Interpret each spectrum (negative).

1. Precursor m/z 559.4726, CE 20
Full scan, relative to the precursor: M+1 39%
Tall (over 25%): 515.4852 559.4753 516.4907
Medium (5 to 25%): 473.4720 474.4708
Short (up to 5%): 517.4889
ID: C36H63O4-; most likely C36H64O4 as [M-H]-. No structure assigned. A better scan would help confirm this. Observed at 5.7 min.
Possible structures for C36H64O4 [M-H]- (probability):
- CCCCCCCCCCCCCCCCCCCCCCCCCCCCCC(=O)c1c(O)cc(O)cc1O (in silico) 17%
- not listed 83%
Peak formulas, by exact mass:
- 473.4720 C33H61O-
- 515.4852 C35H63O2-
- 559.4753 C36H63O4- (precursor)

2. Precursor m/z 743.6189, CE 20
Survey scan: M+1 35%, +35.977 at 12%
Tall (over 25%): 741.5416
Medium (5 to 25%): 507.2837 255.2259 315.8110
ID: Tentative composition C47H83O6-. A better scan would help confirm this. Much of the strong signal is not assigned to this ion. Observed at 5.7 min.

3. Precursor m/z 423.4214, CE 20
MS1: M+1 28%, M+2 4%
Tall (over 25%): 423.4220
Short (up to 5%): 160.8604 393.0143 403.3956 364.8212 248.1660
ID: Tentative composition C28H55O2-. Observed at 5.8 min.

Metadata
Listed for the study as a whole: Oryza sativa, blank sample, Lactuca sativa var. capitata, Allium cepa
MS platform: Waters Xevo G2 Q-Tof
This injection: growth med: soil (promix and vermiculite); tissue: leaf, stem; organism: Cichorium endivia
Project: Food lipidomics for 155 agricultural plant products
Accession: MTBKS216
